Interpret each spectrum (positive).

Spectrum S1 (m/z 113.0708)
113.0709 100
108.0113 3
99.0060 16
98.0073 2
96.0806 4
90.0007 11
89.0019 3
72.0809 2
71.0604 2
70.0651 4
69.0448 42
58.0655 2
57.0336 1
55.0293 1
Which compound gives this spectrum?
C5H9N2O+; most likely C5H8N2O as [M+H]+. No structure assigned. Confidence 0.88. Retention time: 17.5 min.
Structure candidates for C5H8N2O [M+H]+, most likely first: OCCn1ccnc1 (0.45); none of these (0.55)
Fragment ions: m/z 58.0655 C3H8N+; m/z 69.0448 C3H5N2+; m/z 70.0651 C4H8N+; m/z 71.0604 C3H7N2+; m/z 113.0709 C5H9N2O+ (precursor)

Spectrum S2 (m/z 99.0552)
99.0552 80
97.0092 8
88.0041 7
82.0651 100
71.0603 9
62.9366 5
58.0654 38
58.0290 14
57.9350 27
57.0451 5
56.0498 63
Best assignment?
C4H7N2O+; most likely C4H6N2O as [M+H]+. No structure assigned. Retention time: 17.7 min.

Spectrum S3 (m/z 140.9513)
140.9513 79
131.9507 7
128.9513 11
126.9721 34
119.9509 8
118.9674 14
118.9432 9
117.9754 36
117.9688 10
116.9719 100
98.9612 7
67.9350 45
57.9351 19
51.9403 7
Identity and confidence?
Reads as inorganic or metal-containing ion. Confidence 0.80. Retention time: 18.1 min.

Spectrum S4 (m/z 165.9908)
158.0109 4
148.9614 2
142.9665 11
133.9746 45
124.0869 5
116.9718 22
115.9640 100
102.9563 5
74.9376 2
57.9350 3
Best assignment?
Reads as inorganic or metal-containing ion. Confidence 0.80. Retention time: 17.6 min.

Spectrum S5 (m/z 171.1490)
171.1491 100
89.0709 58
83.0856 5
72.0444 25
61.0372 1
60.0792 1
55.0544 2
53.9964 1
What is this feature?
C9H19N2O+; most likely C9H18N2O as [M+H]+. No structure assigned. Confidence 0.90. Retention time: 17.5 min.
Structure candidates for C9H18N2O [M+H]+, most likely first: 3-Cyclohexyl-1,1-dimethylurea, CN(C)C(=O)NC1CCCCC1 (0.28); none of these (0.72)
Fragment ions: m/z 55.0544 C4H7+; m/z 72.0444 C3H6NO+; m/z 83.0856 C6H11+; m/z 89.0709 C3H9N2O+; m/z 171.1491 C9H19N2O+ (precursor)

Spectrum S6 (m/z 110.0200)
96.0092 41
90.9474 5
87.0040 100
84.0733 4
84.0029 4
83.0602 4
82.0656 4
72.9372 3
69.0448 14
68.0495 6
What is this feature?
Reads as magnesium adduct ion (MgC2H4N3O+). This scan alone may not settle the call. Confidence 0.90. Retention time: 17.7 min.

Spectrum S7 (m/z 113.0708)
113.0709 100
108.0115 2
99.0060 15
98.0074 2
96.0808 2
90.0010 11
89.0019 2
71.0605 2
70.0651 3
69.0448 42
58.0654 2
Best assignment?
C5H9N2O+; most likely C5H8N2O as [M+H]+. No structure assigned. Confidence 0.88. Retention time: 17.6 min.
Structure candidates for C5H8N2O [M+H]+, most likely first: OCCn1ccnc1 (0.45); none of these (0.55)
Fragment ions: m/z 58.0654 C3H8N+; m/z 69.0448 C3H5N2+; m/z 70.0651 C4H8N+; m/z 71.0605 C3H7N2+; m/z 113.0709 C5H9N2O+ (precursor)

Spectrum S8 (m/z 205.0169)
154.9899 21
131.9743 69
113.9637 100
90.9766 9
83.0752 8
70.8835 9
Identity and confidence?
Reads as inorganic or metal-containing ion. Confidence 0.80. Retention time: 18.0 min.

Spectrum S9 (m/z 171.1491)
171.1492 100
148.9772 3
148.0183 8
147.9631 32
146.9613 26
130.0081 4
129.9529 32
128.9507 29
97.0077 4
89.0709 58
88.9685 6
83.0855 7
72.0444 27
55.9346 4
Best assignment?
[M+H]+ of C9H18N2O; a weak lead is 3-Cyclohexyl-1,1-dimethylurea, CN(C)C(=O)NC1CCCCC1 or something close to it. Retention time: 18.1 min.

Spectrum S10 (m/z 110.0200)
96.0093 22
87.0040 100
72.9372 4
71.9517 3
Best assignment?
Reads as magnesium adduct ion (MgC2H4N3O+). Confidence 0.92. Retention time: 18.0 min.

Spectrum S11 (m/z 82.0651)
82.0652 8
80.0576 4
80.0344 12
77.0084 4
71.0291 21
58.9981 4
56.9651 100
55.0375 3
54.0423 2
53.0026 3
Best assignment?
Tentative composition C5H8N+. This spectrum alone may not be enough to confirm it. Some main peaks are unassigned, so the spectrum may be mixed. Retention time: 18.1 min.

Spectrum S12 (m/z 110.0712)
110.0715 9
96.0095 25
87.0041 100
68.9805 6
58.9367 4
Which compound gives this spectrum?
C5H8N3+; most likely C5H7N3 as [M+H]+. No structure assigned. Some main peaks are unassigned, so the spectrum may be mixed. Retention time: 18.0 min.

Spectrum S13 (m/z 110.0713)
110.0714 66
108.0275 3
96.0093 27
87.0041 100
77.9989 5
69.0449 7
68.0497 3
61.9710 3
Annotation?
Tentative composition C5H8N3+. This scan alone may not settle the call. Some main peaks are unassigned, so the spectrum may be mixed. Retention time: 17.8 min.

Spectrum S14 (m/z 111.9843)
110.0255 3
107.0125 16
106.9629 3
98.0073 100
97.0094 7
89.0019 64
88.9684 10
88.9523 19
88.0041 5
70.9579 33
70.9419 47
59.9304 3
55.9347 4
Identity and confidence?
Reads as inorganic or metal-containing ion. Confidence 0.80. Retention time: 18.1 min.

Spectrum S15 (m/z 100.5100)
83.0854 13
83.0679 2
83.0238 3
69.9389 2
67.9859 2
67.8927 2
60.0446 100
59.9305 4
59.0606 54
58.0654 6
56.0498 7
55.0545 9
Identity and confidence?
No confident match or formula. Retention time: 17.6 min.

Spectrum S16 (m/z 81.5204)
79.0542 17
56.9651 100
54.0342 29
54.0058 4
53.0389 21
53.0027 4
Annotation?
Unknown. Retention time: 18.1 min.

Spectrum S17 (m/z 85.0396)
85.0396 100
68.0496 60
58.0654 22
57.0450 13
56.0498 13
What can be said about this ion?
C3H5N2O+; most likely C3H4N2O as [M+H]+. No structure assigned. Retention time: 17.5 min.

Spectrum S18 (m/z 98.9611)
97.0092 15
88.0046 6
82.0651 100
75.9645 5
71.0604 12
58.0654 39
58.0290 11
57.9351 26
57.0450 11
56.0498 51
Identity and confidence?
Not annotated. Retention time: 17.5 min.

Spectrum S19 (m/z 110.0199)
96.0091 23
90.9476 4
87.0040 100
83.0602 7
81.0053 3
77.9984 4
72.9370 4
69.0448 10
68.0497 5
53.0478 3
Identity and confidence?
Reads as magnesium adduct ion (MgC2H4N3O+). This scan alone may not settle the call. Confidence 0.90. Retention time: 17.9 min.

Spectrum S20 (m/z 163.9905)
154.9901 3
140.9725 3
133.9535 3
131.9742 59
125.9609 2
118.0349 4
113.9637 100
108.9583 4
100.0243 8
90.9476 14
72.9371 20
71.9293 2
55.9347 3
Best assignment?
Reads as inorganic or metal-containing ion. Confidence 0.80. Retention time: 18.1 min.

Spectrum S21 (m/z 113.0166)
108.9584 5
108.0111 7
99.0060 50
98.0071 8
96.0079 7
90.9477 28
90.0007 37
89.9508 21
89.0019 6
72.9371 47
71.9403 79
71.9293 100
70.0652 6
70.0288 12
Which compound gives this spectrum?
Unassigned. Retention time: 18.1 min.

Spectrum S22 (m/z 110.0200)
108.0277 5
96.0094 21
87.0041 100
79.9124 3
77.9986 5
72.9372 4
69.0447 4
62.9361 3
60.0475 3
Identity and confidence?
Reads as magnesium adduct ion (MgC2H4N3O+). Confidence 0.92. Retention time: 17.8 min.

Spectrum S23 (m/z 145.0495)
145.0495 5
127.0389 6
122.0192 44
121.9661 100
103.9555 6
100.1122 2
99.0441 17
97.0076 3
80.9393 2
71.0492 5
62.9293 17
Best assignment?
Composition C6H9O4+; not identified further. Some main peaks are unassigned, so the spectrum may be mixed. Retention time: 18.1 min.

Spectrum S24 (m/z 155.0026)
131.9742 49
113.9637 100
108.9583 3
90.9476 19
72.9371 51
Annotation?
Reads as inorganic or metal-containing ion. Confidence 0.80. Retention time: 18.1 min.

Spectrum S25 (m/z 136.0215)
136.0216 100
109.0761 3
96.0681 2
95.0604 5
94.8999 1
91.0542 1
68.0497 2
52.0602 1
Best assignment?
Tentative composition C7H6NS+. Retention time: 17.5 min.

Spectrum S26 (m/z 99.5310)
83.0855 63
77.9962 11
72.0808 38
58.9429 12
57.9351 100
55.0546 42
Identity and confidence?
No confident match or formula. Retention time: 18.0 min.

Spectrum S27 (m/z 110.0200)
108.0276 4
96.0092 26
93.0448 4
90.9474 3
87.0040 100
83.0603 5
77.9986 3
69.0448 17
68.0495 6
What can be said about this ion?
Reads as magnesium adduct ion (MgC2H4N3O+). This scan alone may not settle the call. Confidence 0.90. Retention time: 17.6 min.

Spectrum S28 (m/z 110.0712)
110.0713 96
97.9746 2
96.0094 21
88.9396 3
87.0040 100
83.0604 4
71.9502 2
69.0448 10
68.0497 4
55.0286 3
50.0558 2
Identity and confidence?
C5H8N3+; most likely C5H7N3 as [M+H]+. No structure assigned. Retention time: 17.7 min.

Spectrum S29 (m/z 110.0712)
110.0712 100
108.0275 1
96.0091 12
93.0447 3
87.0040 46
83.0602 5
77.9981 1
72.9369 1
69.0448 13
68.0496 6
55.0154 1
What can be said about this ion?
C5H8N3+; most likely C5H7N3 as [M+H]+. No structure assigned. Retention time: 17.6 min.

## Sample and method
Organism: Homo sapiens
Sample metadata: method: LC-MS/MS positive, data-dependent MS2 setting IE1; material: breast milk
Data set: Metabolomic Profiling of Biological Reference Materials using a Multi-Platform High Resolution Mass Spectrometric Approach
